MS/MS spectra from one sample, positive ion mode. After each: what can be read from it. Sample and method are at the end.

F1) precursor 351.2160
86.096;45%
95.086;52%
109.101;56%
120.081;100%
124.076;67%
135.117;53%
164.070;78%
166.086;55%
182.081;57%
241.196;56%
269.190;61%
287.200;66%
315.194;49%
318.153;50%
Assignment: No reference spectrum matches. No confident formula. Losses from the precursor: 2 H2O to 315.194, CH2O2 + H2O to 287.200. By mass alone: 135.117 C10H15+, 124.076 C7H10NO+, 120.081 C8H10N+, 109.101 C8H13+, 95.086 C7H11+, 86.096 C5H12N+. tR 3.4 min.

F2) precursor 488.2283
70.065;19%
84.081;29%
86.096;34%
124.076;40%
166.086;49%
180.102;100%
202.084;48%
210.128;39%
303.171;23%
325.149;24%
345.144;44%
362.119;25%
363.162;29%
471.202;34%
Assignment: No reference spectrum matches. Tentative formulas, best first: C21H39NNaO8S+ (score 0.12, explains 95%). Losses from the precursor: NH3 to 471.202. By mass alone: 124.076 C7H10NO+, 86.096 C5H12N+, 84.081 C5H10N+, 70.065 C4H8N+. tR 3.7 min.

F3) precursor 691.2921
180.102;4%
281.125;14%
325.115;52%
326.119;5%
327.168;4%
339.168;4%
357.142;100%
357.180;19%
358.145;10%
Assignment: C34H44N4NaO10+; most likely C17H22N2O5 as [2M+Na]+. No structure assigned. Another ion of the same compound would help confirm this. tR 3.6 min.

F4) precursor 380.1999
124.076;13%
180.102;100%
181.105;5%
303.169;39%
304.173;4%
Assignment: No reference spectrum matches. Tentative formulas, best first: C19H30N3O3S+ (score 0.59, explains 100%). The first would be C19H29N3O3S as [M+H]+. Under C19H30N3O3S+: main product ions: 303.169 C17H23N2O3+, 180.102 C10H14NO2+, 124.076 C7H10NO+. tR 3.3 min.

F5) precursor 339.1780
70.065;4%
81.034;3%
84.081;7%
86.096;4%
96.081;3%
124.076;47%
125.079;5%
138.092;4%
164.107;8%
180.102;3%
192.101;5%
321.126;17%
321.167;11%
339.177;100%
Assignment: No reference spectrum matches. No confident formula. Losses from the precursor: H2O to 321.167. By mass alone: 164.107 C10H14NO+, 138.092 C8H12NO+, 124.076 C7H10NO+, 96.081 C6H10N+, 86.096 C5H12N+, 84.081 C5H10N+, 81.034 C5H5O+, 70.065 C4H8N+. tR 3.6 min.

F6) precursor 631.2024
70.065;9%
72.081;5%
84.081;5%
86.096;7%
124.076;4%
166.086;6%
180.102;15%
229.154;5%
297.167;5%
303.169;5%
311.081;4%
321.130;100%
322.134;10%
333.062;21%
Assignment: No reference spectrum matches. No confident formula. By mass alone: 86.096 C5H12N+, 84.081 C5H10N+, 72.081 C4H10N+, 70.065 C4H8N+. tR 3.6 min.

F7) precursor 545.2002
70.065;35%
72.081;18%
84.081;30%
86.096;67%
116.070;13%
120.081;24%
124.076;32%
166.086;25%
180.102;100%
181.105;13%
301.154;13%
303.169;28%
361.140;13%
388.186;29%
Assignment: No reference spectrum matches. No confident formula. By mass alone: 120.081 C8H10N+, 116.070 C5H10NO2+, 86.096 C5H12N+, 84.081 C5H10N+, 72.081 C4H10N+, 70.065 C4H8N+. tR 3.6 min.

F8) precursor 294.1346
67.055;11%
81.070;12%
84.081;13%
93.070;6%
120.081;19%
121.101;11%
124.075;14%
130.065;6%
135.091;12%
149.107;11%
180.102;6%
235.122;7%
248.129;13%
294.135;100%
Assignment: Ion formula probably C15H20NO5+. tR 3.8 min.
Assigned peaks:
- 67.055 = C5H7+
- 81.070 = C6H9+
- 84.081 = C5H10N+
- 93.070 = C7H9+
- 120.081 = C8H10N+
- 121.101 = C9H13+
- 124.075 = C7H10NO+
- 130.065 = C9H8N+
- 180.102 = C10H14NO2+
- 248.129 = C14H18NO3+ (CH2O2 lost)
- 294.135 = C15H20NO5+ precursor

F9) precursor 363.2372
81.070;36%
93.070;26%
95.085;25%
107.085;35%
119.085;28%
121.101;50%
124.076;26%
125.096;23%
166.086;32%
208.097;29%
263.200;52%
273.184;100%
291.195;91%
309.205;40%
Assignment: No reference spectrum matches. No confident formula. Losses from the precursor: 3 H2O to 309.205. By mass alone: 125.096 C8H13O+, 124.076 C7H10NO+, 121.101 C9H13+, 119.085 C9H11+, 107.085 C8H11+, 95.085 C7H11+, 93.070 C7H9+, 81.070 C6H9+. tR 3.7 min.

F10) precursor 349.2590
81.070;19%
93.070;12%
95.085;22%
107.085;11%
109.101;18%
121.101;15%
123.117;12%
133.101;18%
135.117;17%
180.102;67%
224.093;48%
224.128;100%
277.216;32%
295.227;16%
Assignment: C18H37O6+; most likely C18H36O6 as [M+H]+. No structure assigned. tR 3.7 min.

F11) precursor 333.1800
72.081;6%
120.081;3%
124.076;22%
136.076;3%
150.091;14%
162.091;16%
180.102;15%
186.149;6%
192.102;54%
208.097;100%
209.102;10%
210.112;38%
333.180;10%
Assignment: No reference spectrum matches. Tentative formulas, best first: C18H25N2O4+ (score 0.58, explains 90%). The first would be C18H24N2O4 as [M+H]+. Under C18H25N2O4+: fragments: 210.112 C11H16NO3+, 208.097 C11H14NO3+, 192.102 C11H14NO2+, 186.149 C10H20NO2+, 180.102 C10H14NO2+, 162.091 C10H12NO+, 150.091 C9H12NO+, 124.076 C7H10NO+, 72.081 C4H10N+. tR 3.4 min.

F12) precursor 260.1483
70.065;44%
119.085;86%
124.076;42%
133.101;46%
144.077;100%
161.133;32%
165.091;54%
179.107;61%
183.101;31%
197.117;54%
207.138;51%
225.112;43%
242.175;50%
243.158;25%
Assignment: The ion is C12H22NO5+. Another ion of the same compound would help confirm this. tR 3.5 min.
Assigned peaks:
- 119.085 = C9H11+
- 133.101 = C10H13+
- 165.091 = C10H13O2+ (C2H9NO3 lost)
- 179.107 = C11H15O2+ (CH7NO3 lost)
- 183.101 = C10H15O3+ (C2H7NO2 lost)
- 197.117 = C11H17O3+ (CH5NO2 lost)
- 225.112 = C12H17O4+ (H2O + NH3 lost)

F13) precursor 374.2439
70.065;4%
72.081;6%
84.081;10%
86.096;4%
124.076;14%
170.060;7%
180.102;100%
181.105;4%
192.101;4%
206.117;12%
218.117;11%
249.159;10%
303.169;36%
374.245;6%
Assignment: C21H32N3O3+; most likely C21H31N3O3 as [M+H]+. No structure assigned. A better scan would help confirm this. tR 3.3 min.
Assigned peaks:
- 72.081 = C4H10N+
- 84.081 = C5H10N+
- 86.096 = C5H12N+
- 124.076 = C7H10NO+
- 170.060 = C11H8NO+
- 180.102 = C10H14NO2+
- 206.117 = C12H16NO2+
- 218.117 = C13H16NO2+
- 249.159 = C14H21N2O2+
- 303.169 = C17H23N2O3+ (C4H9N lost)
- 374.245 = C21H32N3O3+ precursor

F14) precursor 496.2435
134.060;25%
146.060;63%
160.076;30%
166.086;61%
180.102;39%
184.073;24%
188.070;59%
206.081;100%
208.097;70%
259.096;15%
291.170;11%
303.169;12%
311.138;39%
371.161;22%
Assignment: Ion formula probably C27H34N3O6+. tR 3.7 min.
Assigned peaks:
- 134.060 = C8H8NO+
- 146.060 = C9H8NO+
- 160.076 = C10H10NO+
- 166.086 = C9H12NO2+
- 180.102 = C10H14NO2+
- 184.073 = C9H12O4+•
- 188.070 = C11H10NO2+
- 206.081 = C11H12NO3+
- 208.097 = C11H14NO3+
- 259.096 = C15H15O4+
- 291.170 = C16H23N2O3+
- 303.169 = C17H23N2O3+
- 311.138 = C18H19N2O3+
- 371.161 = C20H23N2O5+

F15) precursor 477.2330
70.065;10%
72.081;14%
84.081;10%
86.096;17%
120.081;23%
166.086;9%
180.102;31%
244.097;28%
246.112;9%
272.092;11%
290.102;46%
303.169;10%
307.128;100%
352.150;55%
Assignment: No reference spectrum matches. Tentative formulas, best first: C23H33N4O7+ (score 0.12, explains 97%). By mass alone: 120.081 C8H10N+, 86.096 C5H12N+, 84.081 C5H10N+, 72.081 C4H10N+, 70.065 C4H8N+. tR 3.4 min.

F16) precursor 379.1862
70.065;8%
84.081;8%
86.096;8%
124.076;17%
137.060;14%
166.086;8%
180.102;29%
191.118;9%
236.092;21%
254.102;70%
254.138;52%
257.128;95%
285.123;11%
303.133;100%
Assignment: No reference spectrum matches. Tentative formulas, best first: C19H27N2O6+ (score 0.41, explains 91%). By mass alone: 86.096 C5H12N+, 84.081 C5H10N+, 70.065 C4H8N+. tR 3.6 min.

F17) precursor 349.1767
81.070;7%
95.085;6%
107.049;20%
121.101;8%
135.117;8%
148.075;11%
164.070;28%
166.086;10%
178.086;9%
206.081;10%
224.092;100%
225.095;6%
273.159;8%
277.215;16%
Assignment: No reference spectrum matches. Tentative formulas, best first: C18H25N2O5+ (score 0.30, explains 87%). By mass alone: 135.117 C10H15+, 121.101 C9H13+, 107.049 C7H7O+, 95.085 C7H11+, 81.070 C6H9+. tR 3.5 min.

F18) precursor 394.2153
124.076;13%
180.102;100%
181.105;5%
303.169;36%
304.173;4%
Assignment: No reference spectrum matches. Tentative formulas, best first: C20H32N3O3S+ (score 0.59, explains 94%). The first would be C20H31N3O3S as [M+H]+. Under C20H32N3O3S+: main product ions: 303.169 C17H23N2O3+, 180.102 C10H14NO2+, 124.076 C7H10NO+. tR 3.4 min.

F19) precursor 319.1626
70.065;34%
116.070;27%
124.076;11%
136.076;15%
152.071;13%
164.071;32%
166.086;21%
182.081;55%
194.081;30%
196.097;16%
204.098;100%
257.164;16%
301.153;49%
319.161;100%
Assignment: Ion formula probably C15H24N2NaO4+. tR 3.4 min.
Assigned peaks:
- 70.065 = C4H8N+
- 116.070 = C5H10NO2+
- 124.076 = C7H10NO+
- 136.076 = C8H10NO+
- 152.071 = C8H10NO2+
- 164.071 = C9H10NO2+
- 166.086 = C9H12NO2+
- 182.081 = C9H12NO3+
- 194.081 = C10H12NO3+
- 196.097 = C10H14NO3+
- 301.153 = C15H22N2NaO3+ (H2O lost)
- 319.161 = C15H24N2NaO4+ precursor

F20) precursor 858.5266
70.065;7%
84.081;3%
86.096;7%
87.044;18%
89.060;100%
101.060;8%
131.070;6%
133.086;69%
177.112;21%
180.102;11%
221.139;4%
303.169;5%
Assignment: Ion formula probably C37H80NO20+. tR 3.3 min.
Assigned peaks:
- 87.044 = C4H7O2+
- 89.060 = C4H9O2+
- 101.060 = C5H9O2+
- 131.070 = C6H11O3+
- 133.086 = C6H13O3+
- 177.112 = C8H17O4+
- 180.102 = C10H14NO2+

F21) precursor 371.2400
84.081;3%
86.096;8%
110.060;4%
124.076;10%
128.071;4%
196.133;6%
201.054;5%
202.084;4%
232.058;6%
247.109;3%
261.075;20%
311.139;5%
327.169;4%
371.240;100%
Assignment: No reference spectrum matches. No confident formula. By mass alone: 128.071 C6H10NO2+, 124.076 C7H10NO+, 110.060 C6H8NO+, 86.096 C5H12N+, 84.081 C5H10N+. tR 3.7 min.

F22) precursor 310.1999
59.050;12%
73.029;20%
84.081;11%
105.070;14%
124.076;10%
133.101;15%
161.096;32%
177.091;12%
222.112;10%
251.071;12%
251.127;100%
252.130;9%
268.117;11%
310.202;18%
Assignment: C17H28NO4+; most likely C17H28NO4 as [M]+. No structure assigned. tR 3.4 min.
Assigned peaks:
- 59.050 = C3H7O+
- 73.029 = C3H5O2+
- 84.081 = C5H10N+
- 105.070 = C8H9+
- 124.076 = C7H10NO+
- 133.101 = C10H13+
- 161.096 = C11H13O+
- 177.091 = C11H13O2+
- 222.112 = C12H16NO3+ (C5H12O lost)
- 251.127 = C14H19O4+ (C3H9N lost)
- 310.202 = C17H28NO4+ precursor

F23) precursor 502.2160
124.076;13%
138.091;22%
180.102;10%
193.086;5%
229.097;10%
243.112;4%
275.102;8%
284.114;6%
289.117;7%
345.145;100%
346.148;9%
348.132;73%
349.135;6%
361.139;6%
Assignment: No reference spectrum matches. No confident formula. By mass alone: 138.091 C8H12NO+, 124.076 C7H10NO+. tR 3.8 min.

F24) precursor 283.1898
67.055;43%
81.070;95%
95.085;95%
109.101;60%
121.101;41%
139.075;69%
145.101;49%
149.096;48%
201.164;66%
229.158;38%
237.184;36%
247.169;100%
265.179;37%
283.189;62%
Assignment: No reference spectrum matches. No confident formula. Losses from the precursor: H2O to 265.179, 2 H2O to 247.169, CH2O2 to 237.184, 3 H2O to 229.158. By mass alone: 149.096 C10H13O+, 121.101 C9H13+, 109.101 C8H13+, 95.085 C7H11+, 81.070 C6H9+, 67.055 C5H7+. tR 3.8 min.

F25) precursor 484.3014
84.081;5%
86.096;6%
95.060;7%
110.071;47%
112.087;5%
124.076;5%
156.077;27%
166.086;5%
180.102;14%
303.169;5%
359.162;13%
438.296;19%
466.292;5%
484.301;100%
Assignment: Ion formula probably C24H42N3O7+. tR 3.5 min.
Assigned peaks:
- 84.081 = C5H10N+
- 86.096 = C5H12N+
- 95.060 = C5H7N2+
- 110.071 = C5H8N3+
- 112.087 = C5H10N3+
- 124.076 = C7H10NO+
- 156.077 = C6H10N3O2+
- 166.086 = C9H12NO2+
- 180.102 = C10H14NO2+
- 438.296 = C23H40N3O5+ (CH2O2 lost)
- 466.292 = C24H40N3O6+ (H2O lost)
- 484.301 = C24H42N3O7+ precursor

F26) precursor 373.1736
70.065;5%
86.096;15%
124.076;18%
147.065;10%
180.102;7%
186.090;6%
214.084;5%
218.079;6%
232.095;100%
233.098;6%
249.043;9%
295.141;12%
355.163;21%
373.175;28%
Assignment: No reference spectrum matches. Tentative formulas, best first: C18H26N2NaO5+ (score 0.14, explains 87%). Losses from the precursor: H2O to 355.163. By mass alone: 124.076 C7H10NO+, 86.096 C5H12N+, 70.065 C4H8N+. tR 3.7 min.

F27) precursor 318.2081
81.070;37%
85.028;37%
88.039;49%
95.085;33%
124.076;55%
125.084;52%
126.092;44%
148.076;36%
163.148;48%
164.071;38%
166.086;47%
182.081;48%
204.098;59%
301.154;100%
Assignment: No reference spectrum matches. No confident formula. By mass alone: 163.148 C12H19+, 126.092 C7H12NO+, 95.085 C7H11+, 88.039 C3H6NO2+, 85.028 C4H5O2+, 81.070 C6H9+. tR 3.8 min.

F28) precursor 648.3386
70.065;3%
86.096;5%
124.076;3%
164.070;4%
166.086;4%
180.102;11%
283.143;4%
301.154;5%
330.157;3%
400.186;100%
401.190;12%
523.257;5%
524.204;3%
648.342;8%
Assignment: Ion formula probably C35H46N5O7+. tR 3.7 min.
Assigned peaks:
- 86.096 = C5H12N+
- 164.070 = C9H10NO2+
- 166.086 = C9H12NO2+
- 180.102 = C10H14NO2+
- 301.154 = C17H21N2O3+
- 400.186 = C21H26N3O5+
- 648.342 = C35H46N5O7+ precursor

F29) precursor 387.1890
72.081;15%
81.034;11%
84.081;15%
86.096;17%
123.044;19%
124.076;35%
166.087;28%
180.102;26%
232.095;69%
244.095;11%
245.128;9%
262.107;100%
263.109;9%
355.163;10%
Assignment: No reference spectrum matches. Tentative formulas, best first: C19H28N2NaO5+ (score 0.13, explains 96%). By mass alone: 124.076 C7H10NO+, 123.044 C7H7O2+, 86.096 C5H12N+, 84.081 C5H10N+, 81.034 C5H5O+, 72.081 C4H10N+. tR 3.8 min.

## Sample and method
Organism or sample type: Homo sapiens
MS platform: Q Exactive
Study design: Human stool samples were stored either dry or in buffer to optimise fecal metabolomics sample handling. Paired samples from the same specimens were compared between the two storage conditions, alongside blanks, washes and standard mixes.
Material: stool
Treatment: stored dry (no buffer)
Method: C18 RP UHPLC positive, Q Exactive
Dataset: Neurogerm Core buffer-stored samples.
